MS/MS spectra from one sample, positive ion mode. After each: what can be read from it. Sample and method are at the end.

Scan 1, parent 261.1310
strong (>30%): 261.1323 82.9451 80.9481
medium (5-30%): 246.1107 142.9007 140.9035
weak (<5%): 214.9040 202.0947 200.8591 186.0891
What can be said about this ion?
Reads as inorganic or metal-containing ion. RT = 39 s

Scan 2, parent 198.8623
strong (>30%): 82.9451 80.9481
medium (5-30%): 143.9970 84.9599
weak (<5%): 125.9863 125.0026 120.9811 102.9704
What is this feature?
Reads as inorganic or metal-containing ion. RT = 43 s

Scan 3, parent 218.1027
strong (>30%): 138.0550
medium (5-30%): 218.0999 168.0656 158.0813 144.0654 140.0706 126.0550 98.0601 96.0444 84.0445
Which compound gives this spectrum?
Tentatively COC1C(CO)OC(O)C(NC(C)=O)C1O or a related isomer (C9H17NO6, [M+H-H2O]+). RT = 56 s.
Peak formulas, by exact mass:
  84.0445 C4H6NO+
  96.0444 C5H6NO+
  98.0601 C5H8NO+
  126.0550 C6H8NO2+ loss of C3H8O3
  138.0550 C7H8NO2+ loss of C2H8O3
  140.0706 C7H10NO2+ loss of C2H6O3
  144.0654 C6H10NO3+ loss of C3H6O2
  158.0813 C7H12NO3+ loss of C2H4O2
  168.0656 C8H10NO3+ loss of CH6O2
  218.0999 precursor
Chance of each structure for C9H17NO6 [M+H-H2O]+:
  COC1C(CO)OC(O)C(NC(C)=O)C1O (0.16)
  COC1C(O)C(CO)OC(O)C1NC(C)=O (0.16)
  COCC1OC(O)C(NC(C)=O)C(O)C1O (0.09)
  Methyl 2-acetamido-2-deoxy-glucopyranoside, COC1OC(CO)C(O)C(O)C1NC(C)=O (0.07)
  something else (0.52)

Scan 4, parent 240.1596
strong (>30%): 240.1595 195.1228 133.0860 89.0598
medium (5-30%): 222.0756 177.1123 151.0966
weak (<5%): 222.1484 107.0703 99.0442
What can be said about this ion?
Best ion formula, uncertain: C13H22NO3+. A better scan would help confirm this. RT = 77 s

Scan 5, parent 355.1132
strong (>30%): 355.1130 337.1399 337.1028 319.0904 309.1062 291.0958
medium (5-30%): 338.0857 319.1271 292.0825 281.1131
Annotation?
Ion C15H19N2O8+, likely [M+H]+ of C15H18N2O8; structure open. RT = 80 s.
Peak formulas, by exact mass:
  281.1131 C13H17N2O5+ loss of C2H2O3
  291.0958 C11H17NO8+•
  292.0825 C14H14NO6+ loss of CH5NO2
  337.1028 C15H17N2O7+ loss of H2O
  355.1130 precursor

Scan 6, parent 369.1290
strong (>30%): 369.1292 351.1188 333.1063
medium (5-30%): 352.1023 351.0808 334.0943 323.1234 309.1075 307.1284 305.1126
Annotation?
Best ion formula, uncertain: C16H21N2O8+. A better scan would help confirm this. RT = 73 s.
Peak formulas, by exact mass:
  305.1126 C15H17N2O5+ loss of CH2O2 + H2O
  307.1284 C15H19N2O5+ loss of CH2O3
  309.1075 C14H17N2O6+ loss of C2H4O2
  323.1234 C15H19N2O6+ loss of CH2O2
  351.1188 C16H19N2O7+ loss of H2O
  352.1023 C16H18NO8+ loss of NH3
  369.1292 precursor

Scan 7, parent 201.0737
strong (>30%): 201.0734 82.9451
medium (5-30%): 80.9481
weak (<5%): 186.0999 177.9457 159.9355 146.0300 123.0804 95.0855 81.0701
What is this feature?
Best ion formula, uncertain: C7H14NaO5+. A better scan would help confirm this. RT = 41 s

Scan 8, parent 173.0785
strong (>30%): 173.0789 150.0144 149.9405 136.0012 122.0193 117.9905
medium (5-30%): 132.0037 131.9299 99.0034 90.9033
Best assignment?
Best ion formula, uncertain: C6H14NaO4+. A better scan would help confirm this. Some main peaks are unassigned, so the spectrum may be mixed. RT = 48 s

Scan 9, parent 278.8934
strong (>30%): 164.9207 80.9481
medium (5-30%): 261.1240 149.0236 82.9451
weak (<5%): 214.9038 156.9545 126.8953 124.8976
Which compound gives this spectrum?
Reads as inorganic or metal-containing ion. A better scan would help confirm this. RT = 39 s

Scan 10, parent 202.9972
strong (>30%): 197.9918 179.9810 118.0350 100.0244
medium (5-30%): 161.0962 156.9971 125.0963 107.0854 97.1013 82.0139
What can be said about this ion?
Reads as magnesium adduct ion (MgC4H7N2O4S+). RT = 48 s

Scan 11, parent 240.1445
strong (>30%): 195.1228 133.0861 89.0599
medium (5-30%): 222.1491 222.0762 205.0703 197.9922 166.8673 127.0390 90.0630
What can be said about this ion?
Best ion formula, uncertain: C9H22NO6+. This spectrum alone may not be enough to confirm it. RT = 51 s

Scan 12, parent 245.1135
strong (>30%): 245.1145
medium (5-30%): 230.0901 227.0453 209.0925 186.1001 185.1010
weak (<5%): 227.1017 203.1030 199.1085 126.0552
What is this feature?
Tentatively palythine, COC1C(=N)CC(O)(CO)CC1=NCC(=O)O (C10H16N2O5, [M+H]+). RT = 57 s.
Peak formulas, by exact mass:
  126.0552 C6H8NO2+
  199.1085 C9H15N2O3+ loss of CH2O2
  203.1030 C8H15N2O4+ loss of C2H2O
  209.0925 C10H13N2O3+ loss of 2 H2O
  230.0901 C9H14N2O5+•
  245.1145 precursor
Chance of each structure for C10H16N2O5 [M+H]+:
  palythine, COC1C(=N)CC(O)(CO)CC1=NCC(=O)O (0.67)
  something else (0.33)

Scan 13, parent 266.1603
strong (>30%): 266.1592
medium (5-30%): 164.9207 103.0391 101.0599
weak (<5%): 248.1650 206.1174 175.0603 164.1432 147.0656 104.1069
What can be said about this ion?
Mass differences fit C6H10O5 to 104.1069. By mass alone: 147.0656 C6H11O4+, 104.1069 C5H14NO+, 103.0391 C4H7O3+, 101.0599 C5H9O2+. Possible markers: 104.1069 (choline). No formula scored well. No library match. RT = 42 s

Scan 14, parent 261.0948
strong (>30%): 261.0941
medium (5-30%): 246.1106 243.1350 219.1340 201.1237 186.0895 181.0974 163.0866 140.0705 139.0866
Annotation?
Best ion formula, uncertain: C9H18NaO7+. RT = 56 s

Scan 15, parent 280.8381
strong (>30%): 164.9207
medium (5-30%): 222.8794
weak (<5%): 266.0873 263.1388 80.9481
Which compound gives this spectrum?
Reads as inorganic or metal-containing ion. RT = 45 s

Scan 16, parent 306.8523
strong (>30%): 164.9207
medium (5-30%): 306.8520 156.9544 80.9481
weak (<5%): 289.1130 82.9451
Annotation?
Reads as inorganic or metal-containing ion. RT = 45 s

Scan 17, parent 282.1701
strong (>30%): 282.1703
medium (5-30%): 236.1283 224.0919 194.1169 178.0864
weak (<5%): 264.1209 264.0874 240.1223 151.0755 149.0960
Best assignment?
Ion C15H24NO4+, likely [M+H]+ of C15H23NO4; structure open. RT = 78 s.
Peak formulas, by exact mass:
  149.0960 C10H13O+
  151.0755 C9H11O2+
  178.0864 C10H12NO2+
  194.1169 C11H16NO2+ loss of C4H8O2
  224.0919 C11H14NO4+ loss of C4H10
  236.1283 C13H18NO3+ loss of C2H6O
  282.1703 precursor

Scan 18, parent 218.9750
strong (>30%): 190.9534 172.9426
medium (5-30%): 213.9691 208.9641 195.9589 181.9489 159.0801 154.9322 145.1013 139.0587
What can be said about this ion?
Reads as inorganic or metal-containing ion. RT = 49 s

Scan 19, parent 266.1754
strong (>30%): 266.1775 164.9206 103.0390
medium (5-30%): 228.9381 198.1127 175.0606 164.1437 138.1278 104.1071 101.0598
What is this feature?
Mass differences fit C5H8 to 198.1127. By mass alone: 164.1437 C11H18N+, 138.1278 C9H16N+, 104.1071 C5H14NO+, 103.0390 C4H7O3+, 101.0598 C5H9O2+. No formula scored well. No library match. RT = 45 s

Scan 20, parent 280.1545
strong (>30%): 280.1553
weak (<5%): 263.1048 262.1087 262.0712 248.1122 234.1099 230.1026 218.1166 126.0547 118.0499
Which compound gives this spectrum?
Best ion formula, uncertain: C15H22NO4+. A better scan would help confirm this. RT = 65 s.
Peak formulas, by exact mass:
  118.0499 C4H8NO3+
  126.0547 C6H8NO2+
  280.1553 precursor

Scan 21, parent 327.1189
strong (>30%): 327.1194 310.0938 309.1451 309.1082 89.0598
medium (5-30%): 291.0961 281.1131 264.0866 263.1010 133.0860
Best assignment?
Ion C14H19N2O7+, likely [M+H]+ of C14H18N2O7; structure open. RT = 79 s.
Peak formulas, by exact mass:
  89.0598 C4H9O2+
  133.0860 C6H13O3+
  264.0866 C13H14NO5+ loss of CH5NO2
  281.1131 C13H17N2O5+ loss of CH2O2
  309.1082 C14H17N2O6+ loss of H2O
  327.1194 precursor

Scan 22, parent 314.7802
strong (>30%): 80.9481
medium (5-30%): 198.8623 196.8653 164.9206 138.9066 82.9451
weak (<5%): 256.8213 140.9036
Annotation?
Reads as inorganic or metal-containing ion. RT = 41 s

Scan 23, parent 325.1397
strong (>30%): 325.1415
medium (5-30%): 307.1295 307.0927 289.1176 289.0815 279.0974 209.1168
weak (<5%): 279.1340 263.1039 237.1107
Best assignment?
Ion C15H21N2O6+, likely [M+H]+ of C15H20N2O6; structure open. RT = 71 s.
Peak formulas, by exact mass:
  209.1168 C12H17O3+
  263.1039 C13H15N2O4+ loss of C2H6O2
  279.0974 C13H15N2O5+ loss of C2H6O
  279.1340 C14H19N2O4+ loss of CH2O2
  307.1295 C15H19N2O5+ loss of H2O
  325.1415 precursor

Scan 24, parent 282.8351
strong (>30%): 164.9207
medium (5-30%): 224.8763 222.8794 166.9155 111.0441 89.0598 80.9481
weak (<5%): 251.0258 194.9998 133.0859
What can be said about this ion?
Reads as inorganic or metal-containing ion. RT = 45 s

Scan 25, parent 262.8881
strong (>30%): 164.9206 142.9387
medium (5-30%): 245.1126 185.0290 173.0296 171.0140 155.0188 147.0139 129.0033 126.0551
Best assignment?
Reads as inorganic or metal-containing ion. A better scan would help confirm this. RT = 52 s

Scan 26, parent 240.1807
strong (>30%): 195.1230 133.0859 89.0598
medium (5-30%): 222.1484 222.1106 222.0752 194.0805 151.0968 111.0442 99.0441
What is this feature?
Ion C10H26NO5+, likely [M+NH4]+ of C10H22O5; structure open. RT = 69 s.
Peak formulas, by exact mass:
  89.0598 C4H9O2+
  99.0441 C5H7O2+
  111.0442 C6H7O2+
  151.0968 C6H15O4+ loss of C4H11NO
  195.1230 C8H19O5+ loss of C2H7N

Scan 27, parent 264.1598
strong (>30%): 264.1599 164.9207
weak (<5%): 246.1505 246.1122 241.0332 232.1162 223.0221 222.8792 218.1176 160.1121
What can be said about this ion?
The ion is C15H22NO3+. A better scan would help confirm this. RT = 43 s

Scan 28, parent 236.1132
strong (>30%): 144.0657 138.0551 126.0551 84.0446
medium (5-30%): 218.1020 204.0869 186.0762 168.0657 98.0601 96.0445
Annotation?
[M+H]+ of C9H17NO6; probably Methyl 2-acetamido-2-deoxy-glucopyranoside, COC1OC(CO)C(O)C(O)C1NC(C)=O or a near isomer. Likely class: Organooxygen compounds. RT = 55 s.
Peak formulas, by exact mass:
  84.0446 C4H6NO+
  96.0445 C5H6NO+
  98.0601 C5H8NO+
  126.0551 C6H8NO2+
  138.0551 C7H8NO2+ loss of C2H10O4
  144.0657 C6H10NO3+ loss of C3H8O3
  168.0657 C8H10NO3+ loss of CH8O3
  186.0762 C8H12NO4+ loss of CH6O2
  204.0869 C8H14NO5+ loss of CH4O
  218.1020 C9H16NO5+ loss of H2O

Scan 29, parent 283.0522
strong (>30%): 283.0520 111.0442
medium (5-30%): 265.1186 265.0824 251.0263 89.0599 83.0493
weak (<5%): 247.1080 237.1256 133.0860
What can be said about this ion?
Ranked ion formulas (unconfirmed): C17H12ClO2+ (score 0.71, explains 43%). If C17H12ClO2+: assigned ions: 251.0263 C16H8ClO+, 111.0442 C6H7O2+, 83.0493 C5H7O+. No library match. RT = 70 s

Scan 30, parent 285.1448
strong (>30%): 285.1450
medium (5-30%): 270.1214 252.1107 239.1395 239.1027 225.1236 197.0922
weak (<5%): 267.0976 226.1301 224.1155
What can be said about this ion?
[M+H]+ of C13H20N2O5, probably Palythene, CC=CNC1=C(OC)C(=NCC(=O)O)CC(O)(CO)C1. RT = 57 s.
Peak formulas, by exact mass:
  197.0922 C9H13N2O3+ loss of C4H8O2
  224.1155 C11H16N2O3+•
  225.1236 C11H17N2O3+ from *N=C1CC(O)(CO)CC(NC=CC)=C1OC
  239.1027 C11H15N2O4+ loss of C2H6O
  239.1395 C12H19N2O3+ loss of CH2O2
  252.1107 C12H16N2O4+•
  270.1214 C12H18N2O5+•
  285.1450 precursor
Chance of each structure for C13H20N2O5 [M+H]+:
  Palythene, CC=CNC1=C(OC)C(=NCC(=O)O)CC(O)(CO)C1 (0.74)
  something else (0.26)

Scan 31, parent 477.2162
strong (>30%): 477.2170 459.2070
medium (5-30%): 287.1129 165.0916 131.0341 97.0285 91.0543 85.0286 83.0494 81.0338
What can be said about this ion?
Ranked ion formulas (unconfirmed): C22H39O7P2+ (score 0.62, explains 95%). If right, neutral C22H38O7P2, [M+H]+. If C22H39O7P2+: main product ions: 459.2070 C22H37O6P2+, 165.0916 C10H13O2+, 131.0341 C5H7O4+, 97.0285 C5H5O2+, 91.0543 C7H7+, 85.0286 C4H5O2+, 83.0494 C5H7O+, 81.0338 C5H5O+. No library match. RT = 60 s

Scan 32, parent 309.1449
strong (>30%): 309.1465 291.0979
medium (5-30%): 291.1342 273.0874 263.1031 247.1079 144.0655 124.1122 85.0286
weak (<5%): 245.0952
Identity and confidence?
The ion is C15H21N2O5+. May be an in-source fragment. RT = 72 s

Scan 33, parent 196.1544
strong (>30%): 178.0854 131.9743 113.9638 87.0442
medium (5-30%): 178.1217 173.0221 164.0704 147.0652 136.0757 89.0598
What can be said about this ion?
The ion is C8H22NO4+. This ion alone may not settle the call. RT = 64 s

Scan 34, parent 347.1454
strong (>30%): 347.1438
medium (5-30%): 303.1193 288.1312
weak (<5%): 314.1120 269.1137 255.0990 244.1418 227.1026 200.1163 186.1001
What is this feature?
Tentatively Porphyra-334, COC1=C(NC(C(=O)O)C(C)O)CC(O)(CO)CC1=NCC(=O)O or a related isomer (C14H22N2O8, [M+H]+). Likely class: Carboxylic acids and derivatives. RT = 53 s.
Peak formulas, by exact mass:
  227.1026 C10H15N2O4+
  269.1137 C12H17N2O5+ loss of C2H6O3
  288.1312 C12H20N2O6+•
  303.1193 C12H19N2O7+ loss of C2H4O
  314.1120 C13H18N2O7+•
  347.1438 precursor
Chance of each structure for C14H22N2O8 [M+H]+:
  Porphyra-334, COC1=C(NC(C(=O)O)C(C)O)CC(O)(CO)CC1=NCC(=O)O (0.31)
  something else (0.69)

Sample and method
Source given for the study: environmental samples
Acquired on: Q Exactive
Preparation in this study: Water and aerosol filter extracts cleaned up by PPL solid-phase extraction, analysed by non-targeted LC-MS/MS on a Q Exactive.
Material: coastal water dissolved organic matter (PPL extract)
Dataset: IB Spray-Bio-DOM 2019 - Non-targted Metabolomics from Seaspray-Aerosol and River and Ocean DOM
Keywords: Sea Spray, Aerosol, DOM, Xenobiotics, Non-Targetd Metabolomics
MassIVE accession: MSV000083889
